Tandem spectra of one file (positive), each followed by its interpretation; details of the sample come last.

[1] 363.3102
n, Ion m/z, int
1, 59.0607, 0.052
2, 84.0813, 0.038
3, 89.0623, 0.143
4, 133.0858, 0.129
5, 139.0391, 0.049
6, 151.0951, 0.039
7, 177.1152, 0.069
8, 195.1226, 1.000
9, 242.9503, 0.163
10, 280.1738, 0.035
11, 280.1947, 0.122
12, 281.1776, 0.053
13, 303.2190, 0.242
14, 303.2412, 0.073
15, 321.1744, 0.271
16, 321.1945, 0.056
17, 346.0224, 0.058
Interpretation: Fragments with one fitting formula: 59.0607 C2H7N2+. No formula scored well. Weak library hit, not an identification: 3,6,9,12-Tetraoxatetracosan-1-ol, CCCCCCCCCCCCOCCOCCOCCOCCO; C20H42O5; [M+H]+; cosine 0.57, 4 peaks. Eluted at 105 s.

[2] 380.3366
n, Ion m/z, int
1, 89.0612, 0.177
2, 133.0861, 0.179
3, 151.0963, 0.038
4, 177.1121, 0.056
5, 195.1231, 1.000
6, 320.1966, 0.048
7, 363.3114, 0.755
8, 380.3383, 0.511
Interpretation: Likely 3,6,9,12-Tetraoxatetracosan-1-ol, CCCCCCCCCCCCOCCOCCOCCOCCO or a close isomer (C20H42O5, [M+NH4]+). Class: Organooxygen compounds. Confidence 0.79. Eluted at 105 s.
Possible structures for C20H42O5 [M+NH4]+ (probability): 3,6,9,12-Tetraoxatetracosan-1-ol, CCCCCCCCCCCCOCCOCCOCCOCCO, p=0.79; 2-[2-[2-[2-(3-methylundecoxy)ethoxy]ethoxy]ethoxy]ethanol, CCCCCCCCC(C)CCOCCOCCOCCOCCO, p=0.04; other, p=0.17
Assigned peaks: 195.1231 = C8H19O5+; 363.3114 = C20H43O5+ (loss of NH3); 380.3383 = C20H46NO5+ precursor

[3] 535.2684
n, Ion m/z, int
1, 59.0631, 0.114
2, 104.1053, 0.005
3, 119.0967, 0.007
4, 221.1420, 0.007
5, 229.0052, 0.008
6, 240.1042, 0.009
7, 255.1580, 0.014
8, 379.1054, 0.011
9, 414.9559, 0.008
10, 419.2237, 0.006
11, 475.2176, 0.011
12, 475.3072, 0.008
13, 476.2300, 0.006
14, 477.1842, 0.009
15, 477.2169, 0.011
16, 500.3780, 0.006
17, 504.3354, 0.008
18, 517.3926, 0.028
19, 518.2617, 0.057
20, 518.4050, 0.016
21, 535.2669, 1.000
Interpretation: Ion formula probably C30H40NaO7+. A better scan would help confirm this. Eluted at 105 s.

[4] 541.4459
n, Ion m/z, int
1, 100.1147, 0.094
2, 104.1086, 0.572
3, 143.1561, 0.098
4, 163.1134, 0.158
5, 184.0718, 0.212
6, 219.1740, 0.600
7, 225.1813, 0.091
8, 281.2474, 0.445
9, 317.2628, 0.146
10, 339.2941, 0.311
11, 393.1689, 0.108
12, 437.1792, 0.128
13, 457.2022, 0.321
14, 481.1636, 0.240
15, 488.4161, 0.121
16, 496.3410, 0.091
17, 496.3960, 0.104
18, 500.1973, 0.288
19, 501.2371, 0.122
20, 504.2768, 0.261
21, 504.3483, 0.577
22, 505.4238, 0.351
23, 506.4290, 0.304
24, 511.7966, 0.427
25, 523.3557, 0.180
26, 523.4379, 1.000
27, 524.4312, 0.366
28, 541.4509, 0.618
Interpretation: Ion formula probably C32H61O6+. A better scan would help confirm this. Eluted at 106 s.

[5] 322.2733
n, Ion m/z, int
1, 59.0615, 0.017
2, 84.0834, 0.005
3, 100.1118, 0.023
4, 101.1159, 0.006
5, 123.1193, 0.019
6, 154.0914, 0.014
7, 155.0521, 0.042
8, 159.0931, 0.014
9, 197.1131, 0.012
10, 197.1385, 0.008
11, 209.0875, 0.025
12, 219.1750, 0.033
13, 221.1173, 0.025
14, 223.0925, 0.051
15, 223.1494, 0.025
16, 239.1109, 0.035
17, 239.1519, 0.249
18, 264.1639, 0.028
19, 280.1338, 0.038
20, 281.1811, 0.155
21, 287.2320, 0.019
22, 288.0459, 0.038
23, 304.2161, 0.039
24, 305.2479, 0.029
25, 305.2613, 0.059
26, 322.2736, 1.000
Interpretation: Ion formula probably C20H36NO2+. Eluted at 107 s.

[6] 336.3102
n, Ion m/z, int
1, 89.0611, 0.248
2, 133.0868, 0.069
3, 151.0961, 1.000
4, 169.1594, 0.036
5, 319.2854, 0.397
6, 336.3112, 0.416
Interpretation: Likely Triethylene Glycol Monododecyl Ether, CCCCCCCCCCCCOCCOCCOCCO or a close isomer (C18H38O4, [M+NH4]+). Class: Organooxygen compounds. Confidence 0.80. Eluted at 108 s.
Possible structures for C18H38O4 [M+NH4]+ (probability): Triethylene Glycol Monododecyl Ether, CCCCCCCCCCCCOCCOCCOCCO, p=0.80; 2-[2-[2-(10-methylundecoxy)ethoxy]ethoxy]ethanol, CC(C)CCCCCCCCCOCCOCCOCCO, p=0.03; other, p=0.17
Assigned peaks: 151.0961 = C6H15O4+; 319.2854 = C18H39O4+ (loss of NH3); 336.3112 = C18H42NO4+ precursor

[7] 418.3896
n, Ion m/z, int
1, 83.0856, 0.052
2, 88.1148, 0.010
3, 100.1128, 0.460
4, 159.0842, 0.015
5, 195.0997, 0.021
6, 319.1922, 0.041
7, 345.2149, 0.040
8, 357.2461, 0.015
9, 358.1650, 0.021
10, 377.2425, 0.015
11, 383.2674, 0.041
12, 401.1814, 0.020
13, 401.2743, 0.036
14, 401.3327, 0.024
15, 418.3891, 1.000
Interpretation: Fragments with one fitting formula: 100.1128 C6H14N+, 83.0856 C6H11+. Ranked ion formulas (unconfirmed): C24H52NO4+ 0.16. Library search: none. Eluted at 108 s.

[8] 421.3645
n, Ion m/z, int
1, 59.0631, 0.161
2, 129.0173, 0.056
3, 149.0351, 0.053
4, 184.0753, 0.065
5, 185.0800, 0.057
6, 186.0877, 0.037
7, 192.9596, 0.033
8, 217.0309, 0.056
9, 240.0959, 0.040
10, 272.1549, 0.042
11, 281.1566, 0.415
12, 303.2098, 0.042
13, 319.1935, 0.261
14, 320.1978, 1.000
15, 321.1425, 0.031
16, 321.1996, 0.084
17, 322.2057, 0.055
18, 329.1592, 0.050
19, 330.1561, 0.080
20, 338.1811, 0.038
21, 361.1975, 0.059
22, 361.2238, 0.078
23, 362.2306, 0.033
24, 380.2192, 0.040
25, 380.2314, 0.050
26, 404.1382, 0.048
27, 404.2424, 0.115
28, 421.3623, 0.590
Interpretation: Ion formula probably C22H49N2O5+. Another ion of the same compound would help confirm this. Much of the strong signal is not assigned to this ion. Eluted at 108 s.

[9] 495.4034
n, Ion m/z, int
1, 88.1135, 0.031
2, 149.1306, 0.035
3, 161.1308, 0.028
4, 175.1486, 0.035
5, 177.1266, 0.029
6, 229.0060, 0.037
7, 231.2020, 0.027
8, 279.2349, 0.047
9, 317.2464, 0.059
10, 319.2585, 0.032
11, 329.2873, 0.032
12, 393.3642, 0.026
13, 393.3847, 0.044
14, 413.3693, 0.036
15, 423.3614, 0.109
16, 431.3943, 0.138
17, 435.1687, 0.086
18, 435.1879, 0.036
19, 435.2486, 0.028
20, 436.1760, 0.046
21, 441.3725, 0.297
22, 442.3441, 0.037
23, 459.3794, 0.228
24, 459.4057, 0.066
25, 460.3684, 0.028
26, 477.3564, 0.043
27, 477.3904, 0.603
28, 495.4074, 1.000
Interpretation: Ion formula probably C30H55O5+. A better scan would help confirm this. Confidence 0.89. Eluted at 109 s.
Assigned peaks: 175.1486 = C13H19+; 177.1266 = C12H17O+; 423.3614 = C30H47O+ (loss of H8O4); 441.3725 = C30H49O2+ (loss of 3 H2O); 477.3904 = C30H53O4+ (loss of H2O); 495.4074 = C30H55O5+ precursor

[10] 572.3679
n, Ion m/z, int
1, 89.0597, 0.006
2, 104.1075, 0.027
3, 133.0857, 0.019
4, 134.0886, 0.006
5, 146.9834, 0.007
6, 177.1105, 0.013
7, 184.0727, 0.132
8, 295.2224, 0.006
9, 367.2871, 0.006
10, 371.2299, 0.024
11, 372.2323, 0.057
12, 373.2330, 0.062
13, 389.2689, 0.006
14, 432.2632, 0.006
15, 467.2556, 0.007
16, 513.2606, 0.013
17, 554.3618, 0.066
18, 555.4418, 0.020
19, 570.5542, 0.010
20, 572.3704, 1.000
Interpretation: Likely formula C30H54NO7P ([M+H]+, ion C30H55NO7P+). Class: Glycerophospholipids. Confidence 0.80. Eluted at 109 s.
Assigned peaks: 104.1075 = C5H14NO+; 146.9834 = C4H4O4P+; 184.0727 = C5H15NO4P+; 367.2871 = C22H39O4+; 372.2323 = C19H35NO4P+; 373.2330 = C16H38O7P+; 389.2689 = C24H37O4+; 554.3618 = C30H53NO6P+ (loss of H2O); 572.3704 = C30H55NO7P+ precursor

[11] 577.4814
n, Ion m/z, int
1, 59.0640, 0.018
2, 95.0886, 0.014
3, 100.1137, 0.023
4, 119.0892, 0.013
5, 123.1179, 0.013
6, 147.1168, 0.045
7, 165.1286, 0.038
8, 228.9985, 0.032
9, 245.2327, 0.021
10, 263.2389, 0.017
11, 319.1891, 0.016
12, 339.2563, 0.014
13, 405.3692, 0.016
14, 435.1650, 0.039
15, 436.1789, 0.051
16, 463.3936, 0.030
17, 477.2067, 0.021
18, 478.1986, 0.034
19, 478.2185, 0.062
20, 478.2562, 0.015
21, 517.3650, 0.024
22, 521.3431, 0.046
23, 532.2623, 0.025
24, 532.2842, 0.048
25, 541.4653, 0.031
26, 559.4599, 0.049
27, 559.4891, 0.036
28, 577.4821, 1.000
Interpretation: Ion formula probably C36H65O5+. A better scan would help confirm this. Eluted at 109 s.

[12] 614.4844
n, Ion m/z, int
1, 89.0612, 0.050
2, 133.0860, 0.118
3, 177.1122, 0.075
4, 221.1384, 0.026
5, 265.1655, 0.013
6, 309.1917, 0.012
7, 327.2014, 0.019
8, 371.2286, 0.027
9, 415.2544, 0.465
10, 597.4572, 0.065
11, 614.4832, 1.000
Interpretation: Likely formula C31H64O10 ([M+NH4]+, ion C31H68NO10+). Confidence 0.85. Eluted at 109 s.
Possible structures for C31H64O10 [M+NH4]+ (probability): CCCCCCCCCCCCCOCCOCCOCCOCCOCCOCCOCCOCCOCCO, p=0.05; CCCCCCCC(CCCCC)OCCOCCOCCOCCOCCOCCOCCOCCOCCO, p=0.05; CCCCCCCCCCCC(C)OCCOCCOCCOCCOCCOCCOCCOCCOCCO (in silico), p=0.03; other, p=0.87
Assigned peaks: 133.0860 = C6H13O3+; 177.1122 = C8H17O4+; 221.1384 = C10H21O5+; 327.2014 = C14H31O8+; 371.2286 = C16H35O9+; 415.2544 = C18H39O10+; 597.4572 = C31H65O10+ (loss of NH3); 614.4832 = C31H68NO10+ precursor

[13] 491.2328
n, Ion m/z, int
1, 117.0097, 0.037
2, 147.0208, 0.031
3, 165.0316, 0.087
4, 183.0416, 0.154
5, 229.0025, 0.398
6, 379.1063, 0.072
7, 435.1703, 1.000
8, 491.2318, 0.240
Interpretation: Ion formula probably C23H41O7P2+. Class: Benzene and substituted derivatives. Confidence 0.59. Eluted at 111 s.
Assigned peaks: 165.0316 = C5H10O4P+; 229.0025 = C5H11O6P2+; 379.1063 = C15H25O7P2+; 435.1703 = C19H33O7P2+ (loss of C4H8); 491.2318 = C23H41O7P2+ precursor

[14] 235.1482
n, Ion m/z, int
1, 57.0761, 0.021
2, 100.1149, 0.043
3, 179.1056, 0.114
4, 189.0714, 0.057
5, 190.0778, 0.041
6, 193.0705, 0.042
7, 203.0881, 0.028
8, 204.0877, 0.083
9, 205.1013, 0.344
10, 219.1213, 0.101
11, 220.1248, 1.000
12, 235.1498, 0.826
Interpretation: Ranked ion formulas (unconfirmed): C18H19+ 0.85. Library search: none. Eluted at 112 s.

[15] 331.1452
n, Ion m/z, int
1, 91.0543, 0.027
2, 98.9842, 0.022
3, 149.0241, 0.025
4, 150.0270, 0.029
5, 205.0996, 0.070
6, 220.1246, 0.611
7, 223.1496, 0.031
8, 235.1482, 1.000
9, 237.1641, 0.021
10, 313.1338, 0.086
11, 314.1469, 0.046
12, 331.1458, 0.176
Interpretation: Ranked ion formulas (unconfirmed): C19H24O3P+ 0.35. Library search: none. Eluted at 113 s.

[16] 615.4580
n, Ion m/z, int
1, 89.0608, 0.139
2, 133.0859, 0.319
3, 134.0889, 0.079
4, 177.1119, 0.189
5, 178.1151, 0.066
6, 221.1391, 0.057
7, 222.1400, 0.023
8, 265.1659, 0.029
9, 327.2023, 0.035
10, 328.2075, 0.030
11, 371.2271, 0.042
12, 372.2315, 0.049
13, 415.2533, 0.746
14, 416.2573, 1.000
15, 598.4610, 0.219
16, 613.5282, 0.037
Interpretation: Composition C36H64NaO6+; not identified further. Another ion of the same compound would help confirm this. Eluted at 114 s.

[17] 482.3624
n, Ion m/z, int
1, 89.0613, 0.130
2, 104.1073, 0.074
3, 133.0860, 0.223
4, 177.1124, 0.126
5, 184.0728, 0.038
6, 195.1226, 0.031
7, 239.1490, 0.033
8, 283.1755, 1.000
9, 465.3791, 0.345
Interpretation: Ion formula probably C24H53NO6P+. Eluted at 115 s.

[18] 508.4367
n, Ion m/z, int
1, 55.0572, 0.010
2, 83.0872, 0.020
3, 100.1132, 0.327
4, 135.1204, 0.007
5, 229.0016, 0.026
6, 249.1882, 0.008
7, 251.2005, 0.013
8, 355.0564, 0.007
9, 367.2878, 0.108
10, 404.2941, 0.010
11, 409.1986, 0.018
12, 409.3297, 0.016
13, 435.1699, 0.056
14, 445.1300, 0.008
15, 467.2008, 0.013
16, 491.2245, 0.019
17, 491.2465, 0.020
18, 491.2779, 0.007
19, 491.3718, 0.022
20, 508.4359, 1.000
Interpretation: Fragments with one fitting formula: 100.1132 C6H14N+. Ranked ion formulas (unconfirmed): C31H58NO4+ 0.08. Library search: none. Eluted at 115 s.

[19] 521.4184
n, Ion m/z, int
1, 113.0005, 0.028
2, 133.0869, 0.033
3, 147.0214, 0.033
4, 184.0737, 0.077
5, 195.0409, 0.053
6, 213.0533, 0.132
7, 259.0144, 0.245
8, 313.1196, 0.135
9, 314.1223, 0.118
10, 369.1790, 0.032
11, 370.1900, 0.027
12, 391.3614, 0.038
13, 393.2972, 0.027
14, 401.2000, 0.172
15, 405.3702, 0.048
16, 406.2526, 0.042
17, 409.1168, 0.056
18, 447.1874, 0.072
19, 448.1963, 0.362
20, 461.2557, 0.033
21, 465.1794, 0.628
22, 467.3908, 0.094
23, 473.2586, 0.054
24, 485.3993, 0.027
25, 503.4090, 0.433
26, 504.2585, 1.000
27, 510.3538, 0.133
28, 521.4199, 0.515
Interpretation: Ion formula probably C32H57O5+. Much of the strong signal is not assigned to this ion. Eluted at 116 s.

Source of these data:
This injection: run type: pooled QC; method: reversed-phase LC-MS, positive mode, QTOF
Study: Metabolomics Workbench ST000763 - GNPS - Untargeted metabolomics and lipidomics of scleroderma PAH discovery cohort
